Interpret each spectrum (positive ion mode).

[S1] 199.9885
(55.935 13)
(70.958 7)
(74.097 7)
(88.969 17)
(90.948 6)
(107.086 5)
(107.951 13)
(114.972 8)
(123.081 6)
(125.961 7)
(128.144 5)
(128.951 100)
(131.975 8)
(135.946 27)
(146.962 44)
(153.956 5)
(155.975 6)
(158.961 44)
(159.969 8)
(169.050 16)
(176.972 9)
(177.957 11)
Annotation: Reads as inorganic or metal-containing ion. Confidence 0.80. Elutes at 0.1 min.

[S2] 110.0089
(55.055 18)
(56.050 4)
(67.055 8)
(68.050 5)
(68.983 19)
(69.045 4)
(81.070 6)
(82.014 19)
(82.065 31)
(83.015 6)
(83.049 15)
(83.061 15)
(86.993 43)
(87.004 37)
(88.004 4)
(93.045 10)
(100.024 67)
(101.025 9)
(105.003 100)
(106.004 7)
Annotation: Probably not a sample metabolite as such: magnesium adduct ion, MgC3H4NO2+. Confidence 0.96. Elutes at 0.1 min.

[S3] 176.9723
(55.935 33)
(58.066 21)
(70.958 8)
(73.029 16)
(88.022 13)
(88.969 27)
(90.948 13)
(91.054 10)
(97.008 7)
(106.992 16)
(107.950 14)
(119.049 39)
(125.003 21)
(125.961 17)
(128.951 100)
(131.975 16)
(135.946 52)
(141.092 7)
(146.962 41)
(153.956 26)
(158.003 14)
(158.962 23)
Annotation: Reads as inorganic or metal-containing ion. Confidence 0.80. Elutes at 0.1 min.

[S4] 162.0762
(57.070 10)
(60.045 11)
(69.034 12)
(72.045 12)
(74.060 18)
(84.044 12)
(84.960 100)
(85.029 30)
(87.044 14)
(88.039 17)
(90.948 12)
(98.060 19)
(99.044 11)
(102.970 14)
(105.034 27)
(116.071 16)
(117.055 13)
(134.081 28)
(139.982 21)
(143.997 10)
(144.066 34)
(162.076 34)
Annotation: Main product ions: 144.066 C6H10NO3+, 85.029 C4H5O2+. Ion formula C6H12NO4+; adduct and structure open. Confidence 0.99. Elutes at 0.1 min.

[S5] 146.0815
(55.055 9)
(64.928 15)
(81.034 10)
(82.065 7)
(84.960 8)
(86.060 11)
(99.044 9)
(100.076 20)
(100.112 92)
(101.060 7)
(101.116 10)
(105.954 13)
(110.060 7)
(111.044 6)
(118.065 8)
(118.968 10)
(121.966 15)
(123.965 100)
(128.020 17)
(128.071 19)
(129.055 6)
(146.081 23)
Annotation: Main product ions: 128.071 C6H10NO2+, 100.076 C5H10NO+, 86.060 C4H8NO+. Ion C6H12NO3+, likely [M+H]+ of C6H11NO3; structure open. Some main peaks are unassigned, so the spectrum may be mixed. Elutes at 0.1 min.

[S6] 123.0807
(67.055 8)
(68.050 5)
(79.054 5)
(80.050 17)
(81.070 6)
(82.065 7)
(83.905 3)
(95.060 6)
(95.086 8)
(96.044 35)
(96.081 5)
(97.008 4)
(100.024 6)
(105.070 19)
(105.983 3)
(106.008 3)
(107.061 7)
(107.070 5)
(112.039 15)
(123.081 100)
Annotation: Main product ions: 105.070 C8H9+, 95.086 C7H11+. Ion formula C8H11O+; adduct and structure open. Elutes at 0.2 min.

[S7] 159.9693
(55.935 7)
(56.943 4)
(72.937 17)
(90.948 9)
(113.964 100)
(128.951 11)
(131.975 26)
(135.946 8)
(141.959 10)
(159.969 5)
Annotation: Reads as inorganic or metal-containing ion. Confidence 0.80. Elutes at 0.2 min.

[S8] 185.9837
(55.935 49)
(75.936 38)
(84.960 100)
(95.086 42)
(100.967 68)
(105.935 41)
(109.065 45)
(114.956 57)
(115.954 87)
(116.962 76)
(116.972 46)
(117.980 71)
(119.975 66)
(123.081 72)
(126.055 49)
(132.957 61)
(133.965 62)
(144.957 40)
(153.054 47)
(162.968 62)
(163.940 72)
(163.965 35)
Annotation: Reads as inorganic or metal-containing ion. Confidence 0.80. Elutes at 0.2 min.

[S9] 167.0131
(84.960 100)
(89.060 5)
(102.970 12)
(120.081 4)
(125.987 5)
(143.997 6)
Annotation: Reads as inorganic or metal-containing ion. Confidence 0.80. Elutes at 0.2 min.

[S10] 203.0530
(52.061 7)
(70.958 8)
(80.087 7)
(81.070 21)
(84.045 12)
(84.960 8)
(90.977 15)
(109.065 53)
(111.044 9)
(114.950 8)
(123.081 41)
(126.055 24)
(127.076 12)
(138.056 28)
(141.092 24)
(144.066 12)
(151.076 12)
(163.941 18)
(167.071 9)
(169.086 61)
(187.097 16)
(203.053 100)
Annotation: Tentative composition C6H12NaO6+. A better scan would help confirm this. Some main peaks are unassigned, so the spectrum may be mixed. Elutes at 0.2 min.

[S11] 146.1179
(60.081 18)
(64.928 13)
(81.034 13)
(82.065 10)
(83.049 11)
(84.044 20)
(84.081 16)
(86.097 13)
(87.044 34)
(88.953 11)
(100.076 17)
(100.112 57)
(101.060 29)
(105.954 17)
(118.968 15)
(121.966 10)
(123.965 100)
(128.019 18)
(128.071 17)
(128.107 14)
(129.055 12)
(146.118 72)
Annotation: Peaks explained: 101.060 C5H9O2+, 100.112 C6H14N+, 87.044 C4H7O2+, 84.044 C4H6NO+. Ion formula C7H16NO2+; adduct and structure open. Confidence 1.00. Elutes at 0.3 min.

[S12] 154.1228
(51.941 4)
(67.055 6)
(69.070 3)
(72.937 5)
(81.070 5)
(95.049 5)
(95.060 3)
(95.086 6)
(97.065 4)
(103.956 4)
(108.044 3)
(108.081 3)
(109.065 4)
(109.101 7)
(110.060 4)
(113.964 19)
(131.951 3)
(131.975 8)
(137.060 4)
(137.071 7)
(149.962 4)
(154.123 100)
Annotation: Ion formula C9H16NO+; adduct and structure open. A better scan would help confirm this. Elutes at 0.3 min.

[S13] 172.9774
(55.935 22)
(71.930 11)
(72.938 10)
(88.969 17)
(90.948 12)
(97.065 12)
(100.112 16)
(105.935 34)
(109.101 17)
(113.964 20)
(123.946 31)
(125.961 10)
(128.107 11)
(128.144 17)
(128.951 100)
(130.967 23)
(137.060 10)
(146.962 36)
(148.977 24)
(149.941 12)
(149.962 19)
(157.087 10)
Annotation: Reads as inorganic or metal-containing ion. Confidence 0.80. Elutes at 0.3 min.

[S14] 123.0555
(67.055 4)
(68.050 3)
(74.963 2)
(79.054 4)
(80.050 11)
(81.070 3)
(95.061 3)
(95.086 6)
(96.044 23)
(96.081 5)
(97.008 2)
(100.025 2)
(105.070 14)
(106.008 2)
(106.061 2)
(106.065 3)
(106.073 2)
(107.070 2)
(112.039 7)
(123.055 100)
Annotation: Ion C6H7N2O+, likely [M+H]+ of C6H6N2O; structure open. Elutes at 0.3 min.

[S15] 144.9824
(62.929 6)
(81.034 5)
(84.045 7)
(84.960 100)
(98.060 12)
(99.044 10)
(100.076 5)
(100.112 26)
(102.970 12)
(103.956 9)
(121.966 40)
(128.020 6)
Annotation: Reads as inorganic or metal-containing ion. A better scan would help confirm this. Confidence 0.78. Elutes at 0.3 min.

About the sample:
MS platform: Q Exactive
Study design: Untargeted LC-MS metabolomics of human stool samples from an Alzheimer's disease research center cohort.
Run type: blank
Title: U19 Stanford ADRC Samples
Accession: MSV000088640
